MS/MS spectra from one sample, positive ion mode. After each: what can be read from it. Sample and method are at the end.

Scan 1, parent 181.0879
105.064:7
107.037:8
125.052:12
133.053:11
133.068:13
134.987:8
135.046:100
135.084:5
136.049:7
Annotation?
Tentative formulas, best first: C7H17O3S+ (37% of fragment height). Neutral losses: C2H6O to 135.046. It comes off at 3.2 min.

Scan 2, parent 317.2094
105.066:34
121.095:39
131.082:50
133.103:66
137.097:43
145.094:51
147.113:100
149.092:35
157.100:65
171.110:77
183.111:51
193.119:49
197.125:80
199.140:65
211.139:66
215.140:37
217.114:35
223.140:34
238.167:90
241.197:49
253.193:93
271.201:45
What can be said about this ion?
Tentative composition C20H29O3+. Much of the strong signal is not assigned to this ion. It comes off at 5.3 min.

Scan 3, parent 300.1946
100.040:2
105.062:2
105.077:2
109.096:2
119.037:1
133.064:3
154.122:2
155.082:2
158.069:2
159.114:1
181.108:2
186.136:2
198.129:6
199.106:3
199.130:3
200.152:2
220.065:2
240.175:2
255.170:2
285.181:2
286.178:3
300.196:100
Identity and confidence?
Tentative formulas, best first: C19H26NO2+ (38% of fragment height). Neutral losses: C2H4O2 to 240.175. Fragments with one fitting formula: 100.040 C4H6NO2+. It comes off at 3.7 min.

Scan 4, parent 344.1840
105.067:7
141.058:8
143.089:7
144.101:8 <C7H14NO2+>
145.062:25
146.061:7 <C9H8NO+>
157.100:12 <C12H13+>
179.079:13
189.087:8
199.164:7
209.122:7
216.099:7
223.116:8
237.150:7
249.076:7
253.150:19
254.159:15
281.150:14
299.165:100 <C19H23O3+ loss of CH3NO>
300.170:33
301.183:8
327.159:23 <C20H23O4+ loss of NH3>
Identity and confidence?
Tentative composition C20H26NO4+. It comes off at 4.2 min.

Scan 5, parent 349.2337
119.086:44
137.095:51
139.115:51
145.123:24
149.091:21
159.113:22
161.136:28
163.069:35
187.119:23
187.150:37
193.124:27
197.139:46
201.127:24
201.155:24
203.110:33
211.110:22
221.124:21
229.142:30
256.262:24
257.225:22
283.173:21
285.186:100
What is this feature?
Fragments with one fitting formula: 149.091 C5H13N2O3+, 145.123 C8H17O2+, 119.086 C9H11+. It comes off at 5.1 min.

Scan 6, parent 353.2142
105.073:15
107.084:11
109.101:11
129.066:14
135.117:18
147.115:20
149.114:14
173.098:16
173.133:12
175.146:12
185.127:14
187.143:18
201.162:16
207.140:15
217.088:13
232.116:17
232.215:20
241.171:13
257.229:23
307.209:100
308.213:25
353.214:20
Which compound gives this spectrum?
Tentative composition C20H33O3S+. It comes off at 5.0 min.

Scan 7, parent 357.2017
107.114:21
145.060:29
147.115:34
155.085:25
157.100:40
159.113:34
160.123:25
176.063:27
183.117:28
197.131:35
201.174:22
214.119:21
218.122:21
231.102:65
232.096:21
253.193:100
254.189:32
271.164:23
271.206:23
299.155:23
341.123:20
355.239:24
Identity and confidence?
Not annotated. It comes off at 5.2 min.

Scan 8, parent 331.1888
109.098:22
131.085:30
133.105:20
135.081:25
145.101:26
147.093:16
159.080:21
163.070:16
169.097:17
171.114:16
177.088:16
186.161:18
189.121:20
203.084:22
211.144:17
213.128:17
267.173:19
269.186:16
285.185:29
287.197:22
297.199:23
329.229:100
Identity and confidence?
Tentative composition C20H27O4+. Much of the strong signal is not assigned to this ion. It comes off at 5.1 min.

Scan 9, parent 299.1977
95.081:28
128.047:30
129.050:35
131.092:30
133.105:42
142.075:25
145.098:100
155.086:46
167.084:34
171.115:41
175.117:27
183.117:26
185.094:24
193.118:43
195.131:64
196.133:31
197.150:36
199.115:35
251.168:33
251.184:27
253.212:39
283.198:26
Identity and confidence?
Tentative composition C18H28NaO2+. Much of the strong signal is not assigned to this ion. It comes off at 4.5 min.

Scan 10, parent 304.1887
104.064:6
130.067:6
133.110:5
135.076:5
145.102:5 <C11H13+>
169.072:5
173.099:5
178.091:5
185.127:6
186.088:5
199.078:5
202.049:6
227.036:6
240.150:5
241.183:10
242.115:6 <C15H16NO2+ loss of C3H10O>
272.152:5
286.178:100 <C18H24NO2+ loss of H2O>
286.291:5
287.161:14
287.191:25
304.193:32 <precursor>
Best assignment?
Tentative composition C18H26NO3+. The call may need more than this one scan. It comes off at 3.3 min.

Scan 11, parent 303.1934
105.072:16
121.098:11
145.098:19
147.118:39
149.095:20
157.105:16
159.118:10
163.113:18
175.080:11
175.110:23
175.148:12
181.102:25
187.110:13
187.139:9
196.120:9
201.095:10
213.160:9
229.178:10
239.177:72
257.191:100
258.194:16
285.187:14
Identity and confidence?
Tentative composition C19H27O3+. This scan alone may not settle the call. It comes off at 4.2 min.

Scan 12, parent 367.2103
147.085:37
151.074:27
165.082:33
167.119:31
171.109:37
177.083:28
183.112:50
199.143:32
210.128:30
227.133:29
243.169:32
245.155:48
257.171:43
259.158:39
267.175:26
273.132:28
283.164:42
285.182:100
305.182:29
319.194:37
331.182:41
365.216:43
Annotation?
Tentative composition C20H31O6+. The call may need more than this one scan. Much of the strong signal is not assigned to this ion. It comes off at 3.7 min.

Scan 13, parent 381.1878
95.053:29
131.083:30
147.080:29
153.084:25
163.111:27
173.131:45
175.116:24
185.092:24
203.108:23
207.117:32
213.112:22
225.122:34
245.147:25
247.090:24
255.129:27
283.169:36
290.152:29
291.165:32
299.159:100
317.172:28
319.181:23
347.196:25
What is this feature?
Neutral losses: CH2O2 + H2O to 317.172. It comes off at 3.8 min.

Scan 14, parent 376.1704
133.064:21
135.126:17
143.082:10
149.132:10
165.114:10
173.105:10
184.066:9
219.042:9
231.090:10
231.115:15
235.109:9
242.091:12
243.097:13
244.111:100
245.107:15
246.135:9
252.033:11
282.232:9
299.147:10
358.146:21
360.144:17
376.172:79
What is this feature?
Fragments with one fitting formula: 149.132 C11H17+. It comes off at 5.3 min.

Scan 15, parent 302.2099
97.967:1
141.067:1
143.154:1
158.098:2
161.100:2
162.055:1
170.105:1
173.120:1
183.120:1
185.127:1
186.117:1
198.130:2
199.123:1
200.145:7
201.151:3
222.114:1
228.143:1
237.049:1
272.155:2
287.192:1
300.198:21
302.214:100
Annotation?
Fragments with one fitting formula: 143.154 C8H19N2+. It comes off at 3.7 min.

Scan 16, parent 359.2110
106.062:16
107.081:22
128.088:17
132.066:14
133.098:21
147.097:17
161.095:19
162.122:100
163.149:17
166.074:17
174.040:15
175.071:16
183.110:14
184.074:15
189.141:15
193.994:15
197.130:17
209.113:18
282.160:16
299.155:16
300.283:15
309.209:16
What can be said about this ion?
Fragments with one fitting formula: 163.149 C12H19+, 162.122 C6H16N3O2+. It comes off at 4.8 min.

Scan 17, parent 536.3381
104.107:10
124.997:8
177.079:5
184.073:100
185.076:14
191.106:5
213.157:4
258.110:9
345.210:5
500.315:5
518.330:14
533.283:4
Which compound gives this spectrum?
Neutral losses: H2O to 518.330. Fragments with one fitting formula: 104.107 C5H14NO+. It comes off at 4.9 min.

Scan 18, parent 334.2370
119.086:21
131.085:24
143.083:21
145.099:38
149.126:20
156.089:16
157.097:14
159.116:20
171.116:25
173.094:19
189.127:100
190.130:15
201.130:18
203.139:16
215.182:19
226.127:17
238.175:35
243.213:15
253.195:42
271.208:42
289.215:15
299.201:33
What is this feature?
Ion C20H32NO3+, likely [M+NH4]+ of C20H28O3; structure open. It comes off at 5.1 min.

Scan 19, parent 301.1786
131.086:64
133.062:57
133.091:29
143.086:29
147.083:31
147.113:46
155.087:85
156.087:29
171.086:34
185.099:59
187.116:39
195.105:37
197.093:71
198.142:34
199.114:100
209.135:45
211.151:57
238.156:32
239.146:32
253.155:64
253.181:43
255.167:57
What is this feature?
Fragments with one fitting formula: 143.086 C11H11+, 131.086 C10H11+. It comes off at 4.6 min.

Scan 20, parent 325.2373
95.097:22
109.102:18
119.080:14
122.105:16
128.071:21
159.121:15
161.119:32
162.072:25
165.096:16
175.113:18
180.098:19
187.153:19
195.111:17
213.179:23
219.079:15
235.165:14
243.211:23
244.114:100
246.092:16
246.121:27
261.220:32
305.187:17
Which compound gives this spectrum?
Tentative composition C19H33O4+. Much of the strong signal is not assigned to this ion. It comes off at 4.8 min.

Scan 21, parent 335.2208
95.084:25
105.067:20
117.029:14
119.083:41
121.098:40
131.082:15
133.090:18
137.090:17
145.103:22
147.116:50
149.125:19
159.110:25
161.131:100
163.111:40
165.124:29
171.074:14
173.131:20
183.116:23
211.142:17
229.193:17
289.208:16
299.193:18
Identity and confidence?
Ion C20H31O4+, likely [M+H]+ of C20H30O4; structure open. Much of the strong signal is not assigned to this ion. It comes off at 5.4 min.

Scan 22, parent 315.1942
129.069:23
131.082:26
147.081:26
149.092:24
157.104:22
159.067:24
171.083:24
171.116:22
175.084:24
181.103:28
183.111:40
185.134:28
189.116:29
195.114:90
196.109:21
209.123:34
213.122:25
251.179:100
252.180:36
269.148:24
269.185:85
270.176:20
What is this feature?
Ion C20H27O3+, likely [M+H]+ of C20H26O3; structure open. Much of the strong signal is not assigned to this ion. It comes off at 4.6 min.

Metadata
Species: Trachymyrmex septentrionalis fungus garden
MS platform: maXis
Latitude and longitude as deposited: 34.92 N, 79.35 W
Extract: dichloromethane-methanol 2:1
Method: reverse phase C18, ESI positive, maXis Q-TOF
Material: fungus garden
Data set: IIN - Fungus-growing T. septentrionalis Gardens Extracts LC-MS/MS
